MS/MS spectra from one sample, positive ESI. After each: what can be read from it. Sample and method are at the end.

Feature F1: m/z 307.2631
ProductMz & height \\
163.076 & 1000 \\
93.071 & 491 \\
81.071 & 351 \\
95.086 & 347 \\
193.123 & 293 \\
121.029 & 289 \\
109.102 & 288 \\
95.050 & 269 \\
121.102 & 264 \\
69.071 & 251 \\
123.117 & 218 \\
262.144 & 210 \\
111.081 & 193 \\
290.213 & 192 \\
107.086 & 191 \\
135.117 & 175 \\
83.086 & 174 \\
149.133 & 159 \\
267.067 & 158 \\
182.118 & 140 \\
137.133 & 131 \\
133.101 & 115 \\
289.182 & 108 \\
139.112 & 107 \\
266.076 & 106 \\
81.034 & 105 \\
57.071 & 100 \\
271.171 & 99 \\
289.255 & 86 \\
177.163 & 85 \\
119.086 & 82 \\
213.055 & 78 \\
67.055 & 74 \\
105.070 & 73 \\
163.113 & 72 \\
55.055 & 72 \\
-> The ion is C20H35O2+. (p = 1.00). Observed at 734 s.
Annotated peaks: 55.055 = C4H7+; 57.071 = C4H9+; 67.055 = C5H7+; 69.071 = C5H9+; 81.034 = C5H5O+; 81.071 = C6H9+; 83.086 = C6H11+; 93.071 = C7H9+; 95.050 = C6H7O+; 95.086 = C7H11+; 105.070 = C8H9+; 107.086 = C8H11+; 109.102 = C8H13+; 111.081 = C7H11O+; 119.086 = C9H11+; 121.102 = C9H13+; 123.117 = C9H15+; 133.101 = C10H13+; 135.117 = C10H15+; 137.133 = C10H17+; 139.112 = C9H15O+; 149.133 = C11H17+; 163.113 = C11H15O+; 193.123 = C12H17O2+; 289.255 = C20H33O+

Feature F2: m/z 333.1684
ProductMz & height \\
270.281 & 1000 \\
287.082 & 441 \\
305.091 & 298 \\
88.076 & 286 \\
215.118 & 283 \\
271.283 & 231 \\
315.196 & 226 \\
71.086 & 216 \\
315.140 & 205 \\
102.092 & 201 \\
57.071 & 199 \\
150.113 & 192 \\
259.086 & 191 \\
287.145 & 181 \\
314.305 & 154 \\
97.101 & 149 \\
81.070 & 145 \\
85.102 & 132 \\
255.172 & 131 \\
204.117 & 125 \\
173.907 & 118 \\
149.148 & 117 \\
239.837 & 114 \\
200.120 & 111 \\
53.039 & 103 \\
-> Low-mass fragments fit 150.113 C6H16NO3+, 102.092 C5H12NO+, 97.101 C7H13+, 88.076 C4H10NO+, 85.102 C6H13+, 81.070 C6H9+, 71.086 C5H11+, 53.039 C4H5+. Formula: undetermined. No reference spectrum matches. Observed at 734 s.

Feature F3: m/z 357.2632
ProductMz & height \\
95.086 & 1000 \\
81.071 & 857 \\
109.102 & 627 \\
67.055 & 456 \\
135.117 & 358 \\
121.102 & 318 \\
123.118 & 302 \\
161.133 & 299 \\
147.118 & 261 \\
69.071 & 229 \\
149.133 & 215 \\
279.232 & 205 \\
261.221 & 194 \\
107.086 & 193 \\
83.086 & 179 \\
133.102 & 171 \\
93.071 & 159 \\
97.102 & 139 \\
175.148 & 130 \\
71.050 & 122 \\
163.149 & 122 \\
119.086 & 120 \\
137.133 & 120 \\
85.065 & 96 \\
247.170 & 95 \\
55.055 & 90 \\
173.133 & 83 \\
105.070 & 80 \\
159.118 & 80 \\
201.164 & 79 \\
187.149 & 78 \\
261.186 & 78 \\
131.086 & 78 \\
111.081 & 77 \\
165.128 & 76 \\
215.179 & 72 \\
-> Ion C20H37O5+, likely [M+H]+ of C20H36O5; structure open. (p = 0.80). Observed at 734 s.
Annotated peaks: 55.055 = C4H7+; 67.055 = C5H7+; 69.071 = C5H9+; 71.050 = C4H7O+; 81.071 = C6H9+; 83.086 = C6H11+; 85.065 = C5H9O+; 93.071 = C7H9+; 95.086 = C7H11+; 97.102 = C7H13+; 105.070 = C8H9+; 107.086 = C8H11+; 109.102 = C8H13+; 111.081 = C7H11O+; 119.086 = C9H11+; 121.102 = C9H13+; 123.118 = C9H15+; 131.086 = C10H11+; 133.102 = C10H13+; 135.117 = C10H15+; 137.133 = C10H17+; 147.118 = C11H15+; 149.133 = C11H17+; 159.118 = C12H15+; 161.133 = C12H17+; 163.149 = C12H19+; 165.128 = C11H17O+; 173.133 = C13H17+; 175.148 = C13H19+; 187.149 = C14H19+; 261.186 = C17H25O2+

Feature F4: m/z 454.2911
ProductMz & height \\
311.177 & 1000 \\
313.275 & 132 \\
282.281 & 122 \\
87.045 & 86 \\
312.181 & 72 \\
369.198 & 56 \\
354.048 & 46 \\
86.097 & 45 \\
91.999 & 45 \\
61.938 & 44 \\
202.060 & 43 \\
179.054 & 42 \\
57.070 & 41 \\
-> Neutral losses: C2H8NO4P to 313.275. Low-mass fragments fit 87.045 C4H7O2+. Formula: undetermined. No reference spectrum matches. Observed at 734 s.

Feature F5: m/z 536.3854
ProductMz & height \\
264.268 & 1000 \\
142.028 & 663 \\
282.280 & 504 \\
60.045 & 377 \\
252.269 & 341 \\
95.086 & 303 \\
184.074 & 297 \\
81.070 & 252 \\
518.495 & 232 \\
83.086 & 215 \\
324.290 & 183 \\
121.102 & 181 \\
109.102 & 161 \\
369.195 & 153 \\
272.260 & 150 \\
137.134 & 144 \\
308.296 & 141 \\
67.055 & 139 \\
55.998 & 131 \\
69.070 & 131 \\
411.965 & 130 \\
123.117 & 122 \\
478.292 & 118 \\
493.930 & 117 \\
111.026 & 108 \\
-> Low-mass fragments fit 123.117 C9H15+, 121.102 C9H13+, 109.102 C8H13+, 95.086 C7H11+, 83.086 C6H11+, 81.070 C6H9+, 69.070 C5H9+, 67.055 C5H7+, 60.045 C2H6NO+. Formula: undetermined. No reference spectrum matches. Observed at 735 s.

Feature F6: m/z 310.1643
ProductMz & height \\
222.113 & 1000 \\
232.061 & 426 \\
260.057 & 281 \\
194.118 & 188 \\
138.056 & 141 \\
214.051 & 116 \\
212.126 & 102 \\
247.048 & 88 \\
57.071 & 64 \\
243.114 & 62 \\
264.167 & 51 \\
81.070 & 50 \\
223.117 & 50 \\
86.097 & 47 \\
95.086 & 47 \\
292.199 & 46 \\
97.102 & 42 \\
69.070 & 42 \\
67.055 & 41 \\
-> Best ion formula, uncertain: C16H24NO5+. (p = 0.53). Observed at 735 s.
Annotated peaks: 57.071 = C4H9+; 67.055 = C5H7+; 69.070 = C5H9+; 81.070 = C6H9+; 86.097 = C5H12N+; 95.086 = C7H11+; 97.102 = C7H13+; 138.056 = C7H8NO2+; 194.118 = C11H16NO2+; 222.113 = C12H16NO3+

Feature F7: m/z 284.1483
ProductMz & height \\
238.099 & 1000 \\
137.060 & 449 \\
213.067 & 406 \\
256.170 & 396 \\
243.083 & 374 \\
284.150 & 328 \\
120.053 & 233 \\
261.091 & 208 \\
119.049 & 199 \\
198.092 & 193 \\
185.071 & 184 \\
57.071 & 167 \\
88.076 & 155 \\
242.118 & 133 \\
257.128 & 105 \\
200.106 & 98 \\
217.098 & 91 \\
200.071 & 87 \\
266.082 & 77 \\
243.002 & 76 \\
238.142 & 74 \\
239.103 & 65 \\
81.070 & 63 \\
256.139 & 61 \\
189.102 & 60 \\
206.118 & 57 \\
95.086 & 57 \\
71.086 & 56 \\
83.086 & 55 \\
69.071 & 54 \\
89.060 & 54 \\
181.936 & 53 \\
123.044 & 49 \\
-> Best ion formula, uncertain: C14H22NO5+. A better scan would help confirm this. Observed at 735 s.

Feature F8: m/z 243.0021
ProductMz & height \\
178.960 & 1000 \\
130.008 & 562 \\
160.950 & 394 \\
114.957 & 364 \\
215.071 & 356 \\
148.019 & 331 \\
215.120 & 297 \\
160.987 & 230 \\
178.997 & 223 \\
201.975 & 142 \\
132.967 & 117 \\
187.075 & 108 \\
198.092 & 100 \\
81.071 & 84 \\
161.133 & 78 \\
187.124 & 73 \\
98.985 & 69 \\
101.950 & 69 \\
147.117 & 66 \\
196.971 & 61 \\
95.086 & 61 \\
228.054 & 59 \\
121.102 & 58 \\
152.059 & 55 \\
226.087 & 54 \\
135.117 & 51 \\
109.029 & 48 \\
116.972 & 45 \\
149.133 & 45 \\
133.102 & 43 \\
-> Formula: undetermined. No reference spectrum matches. Observed at 735 s.

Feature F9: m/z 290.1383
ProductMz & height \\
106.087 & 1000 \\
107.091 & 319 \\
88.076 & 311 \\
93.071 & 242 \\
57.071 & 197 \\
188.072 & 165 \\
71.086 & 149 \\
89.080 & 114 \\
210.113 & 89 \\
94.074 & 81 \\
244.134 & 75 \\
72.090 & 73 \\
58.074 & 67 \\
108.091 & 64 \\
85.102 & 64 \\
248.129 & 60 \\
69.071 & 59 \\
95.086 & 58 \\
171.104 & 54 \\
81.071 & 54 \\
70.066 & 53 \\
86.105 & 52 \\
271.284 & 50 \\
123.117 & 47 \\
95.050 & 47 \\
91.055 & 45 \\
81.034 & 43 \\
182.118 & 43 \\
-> Best ion formula, uncertain: C16H20NO4+. (p = 0.64). Observed at 735 s.
Annotated peaks: 57.071 = C4H9+; 69.071 = C5H9+; 70.066 = C4H8N+; 71.086 = C5H11+; 81.034 = C5H5O+; 81.071 = C6H9+; 85.102 = C6H13+; 88.076 = C4H10NO+; 91.055 = C7H7+; 93.071 = C7H9+; 95.050 = C6H7O+; 95.086 = C7H11+; 106.087 = C4H12NO2+; 123.117 = C9H15+; 182.118 = C10H16NO2+; 188.072 = C11H10NO2+; 210.113 = C11H16NO3+; 244.134 = C15H18NO2+; 248.129 = C14H18NO3+

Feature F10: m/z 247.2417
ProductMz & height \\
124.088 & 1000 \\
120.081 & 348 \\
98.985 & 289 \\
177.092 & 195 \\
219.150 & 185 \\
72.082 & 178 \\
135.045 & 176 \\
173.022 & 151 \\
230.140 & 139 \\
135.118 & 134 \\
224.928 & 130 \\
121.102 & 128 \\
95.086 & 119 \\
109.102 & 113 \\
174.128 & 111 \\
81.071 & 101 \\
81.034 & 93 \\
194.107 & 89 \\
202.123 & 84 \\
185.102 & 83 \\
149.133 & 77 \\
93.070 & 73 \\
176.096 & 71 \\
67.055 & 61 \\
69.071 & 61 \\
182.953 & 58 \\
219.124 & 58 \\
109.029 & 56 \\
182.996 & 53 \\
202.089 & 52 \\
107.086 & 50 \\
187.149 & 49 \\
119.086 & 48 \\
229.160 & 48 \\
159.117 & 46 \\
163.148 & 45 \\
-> Low-mass fragments fit 149.133 C11H17+, 135.118 C10H15+, 121.102 C9H13+, 109.102 C8H13+, 95.086 C7H11+, 93.070 C7H9+, 81.071 C6H9+, 69.071 C5H9+, 67.055 C5H7+. Formula: undetermined. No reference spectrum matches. Observed at 735 s.

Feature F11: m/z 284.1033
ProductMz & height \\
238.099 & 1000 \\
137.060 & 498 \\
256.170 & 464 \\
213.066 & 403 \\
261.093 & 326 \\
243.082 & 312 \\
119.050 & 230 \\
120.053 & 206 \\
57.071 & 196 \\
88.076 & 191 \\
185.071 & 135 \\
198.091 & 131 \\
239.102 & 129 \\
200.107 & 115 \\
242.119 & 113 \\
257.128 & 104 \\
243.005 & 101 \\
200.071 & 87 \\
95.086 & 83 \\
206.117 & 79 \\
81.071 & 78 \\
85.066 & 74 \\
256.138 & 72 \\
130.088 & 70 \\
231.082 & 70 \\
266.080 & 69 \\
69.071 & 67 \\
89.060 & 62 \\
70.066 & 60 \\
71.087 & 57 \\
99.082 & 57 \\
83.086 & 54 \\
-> [M+H]+ of C15H13N3O3; a weak lead is 2-(9H-pyrido[3,4-b]indole-3-carbonylamino)propanoic acid, CC(NC(=O)c1cc2c(cn1)[nH]c1ccccc12)C(=O)O or something close to it. (p = 0.51). Observed at 735 s.
Annotated peaks: 69.071 = C5H9+; 70.066 = C4H8N+; 81.071 = C6H9+; 85.066 = C5H9O+; 119.050 = C8H7O+; 137.060 = C8H9O2+; 185.071 = C11H9N2O+; 198.091 = C13H12NO+; 200.071 = C12H10NO2+; 213.066 = C12H9N2O2+; 238.099 = C14H12N3O+
Candidates for C15H13N3O3 [M+H]+, with the chance of each: 2-(9H-pyrido[3,4-b]indole-3-carbonylamino)propanoic acid, CC(NC(=O)c1cc2c(cn1)[nH]c1ccccc12)C(=O)O: 0.29; other: 0.71

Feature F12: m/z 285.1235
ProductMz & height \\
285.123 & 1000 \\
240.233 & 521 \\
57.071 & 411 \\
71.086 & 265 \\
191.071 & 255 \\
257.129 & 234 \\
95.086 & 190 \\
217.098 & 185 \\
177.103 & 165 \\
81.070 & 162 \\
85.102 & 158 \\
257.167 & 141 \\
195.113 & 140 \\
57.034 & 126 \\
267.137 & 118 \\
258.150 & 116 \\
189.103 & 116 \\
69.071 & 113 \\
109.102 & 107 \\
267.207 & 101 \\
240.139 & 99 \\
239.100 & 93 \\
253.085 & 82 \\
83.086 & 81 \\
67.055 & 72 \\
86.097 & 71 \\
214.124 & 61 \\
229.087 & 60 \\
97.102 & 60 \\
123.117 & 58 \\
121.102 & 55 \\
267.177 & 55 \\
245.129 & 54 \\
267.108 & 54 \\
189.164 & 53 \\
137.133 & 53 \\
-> Best ion formula, uncertain: C16H17N2O3+. The call may need more than this one scan. (p = 0.60). Observed at 735 s.
Annotated peaks: 57.034 = C3H5O+; 57.071 = C4H9+; 67.055 = C5H7+; 69.071 = C5H9+; 71.086 = C5H11+; 81.070 = C6H9+; 83.086 = C6H11+; 95.086 = C7H11+; 109.102 = C8H13+; 121.102 = C9H13+; 177.103 = C10H13N2O+; 189.103 = C11H13N2O+; 191.071 = C11H11O3+; 214.124 = C14H16NO+; 217.098 = C12H13N2O2+; 229.087 = C14H13O3+; 257.129 = C15H17N2O2+; 285.123 = precursor

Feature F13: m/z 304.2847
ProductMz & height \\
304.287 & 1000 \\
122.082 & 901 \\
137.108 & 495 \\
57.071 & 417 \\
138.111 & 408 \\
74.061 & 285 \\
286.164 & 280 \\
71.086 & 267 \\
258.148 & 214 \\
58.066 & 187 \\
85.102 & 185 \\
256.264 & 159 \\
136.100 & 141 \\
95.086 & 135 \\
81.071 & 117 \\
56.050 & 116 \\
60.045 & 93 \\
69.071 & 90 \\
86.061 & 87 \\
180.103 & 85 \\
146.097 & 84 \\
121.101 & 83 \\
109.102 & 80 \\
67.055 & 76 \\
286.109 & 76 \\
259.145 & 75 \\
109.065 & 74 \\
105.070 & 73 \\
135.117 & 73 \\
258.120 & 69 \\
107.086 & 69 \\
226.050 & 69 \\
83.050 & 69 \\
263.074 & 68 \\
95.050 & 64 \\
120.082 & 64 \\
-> Best ion formula, uncertain: C17H38NO3+. (p = 0.59). Observed at 736 s.
Annotated peaks: 56.050 = C3H6N+; 57.071 = C4H9+; 58.066 = C3H8N+; 60.045 = C2H6NO+; 67.055 = C5H7+; 69.071 = C5H9+; 71.086 = C5H11+; 74.061 = C3H8NO+; 81.071 = C6H9+; 83.050 = C5H7O+; 85.102 = C6H13+; 86.061 = C4H8NO+; 95.050 = C6H7O+; 95.086 = C7H11+; 105.070 = C8H9+; 107.086 = C8H11+; 109.065 = C7H9O+; 109.102 = C8H13+; 121.101 = C9H13+; 122.082 = C4H12NO3+; 135.117 = C10H15+; 256.264 = C16H34NO+; 304.287 = precursor
Candidates for C17H34O3 [M+NH4]+, with the chance of each: 2-methoxyhexadecanoic acid, CCCCCCCCCCCCCCC(OC)C(=O)O: 0.04; 3-hydroxymargarate, CCCCCCCCCCCCCCC(O)CC(=O)O: 0.03; other: 0.93

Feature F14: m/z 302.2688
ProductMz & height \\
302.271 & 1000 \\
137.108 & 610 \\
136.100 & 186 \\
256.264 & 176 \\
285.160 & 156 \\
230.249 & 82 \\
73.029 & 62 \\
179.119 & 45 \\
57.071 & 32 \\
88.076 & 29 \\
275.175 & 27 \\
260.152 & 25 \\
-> Neutral losses: CH2O2 to 256.264. Low-mass fragments fit 73.029 C3H5O2+, 57.071 C4H9+. Formula: undetermined. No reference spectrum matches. Observed at 736 s.

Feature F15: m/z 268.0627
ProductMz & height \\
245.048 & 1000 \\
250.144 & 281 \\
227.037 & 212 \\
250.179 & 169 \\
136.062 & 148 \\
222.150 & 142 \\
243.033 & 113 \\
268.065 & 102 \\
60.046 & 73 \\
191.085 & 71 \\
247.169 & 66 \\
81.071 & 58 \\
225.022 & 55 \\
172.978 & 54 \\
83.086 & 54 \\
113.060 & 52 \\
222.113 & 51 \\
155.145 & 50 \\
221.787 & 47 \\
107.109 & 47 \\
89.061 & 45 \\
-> Low-mass fragments fit 136.062 C5H6N5+, 113.060 C6H9O2+, 83.086 C6H11+, 81.071 C6H9+. Formula: undetermined. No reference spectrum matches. Observed at 736 s.

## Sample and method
Source given for the study: cereal vinegar sediment (food)
Mass spectrometer: Q Exactive HF-X
Method: positive mode, HSS T3, Q Exactive HF-X
Material: cereal vinegar sediment
Extract: 80% methanol
Project: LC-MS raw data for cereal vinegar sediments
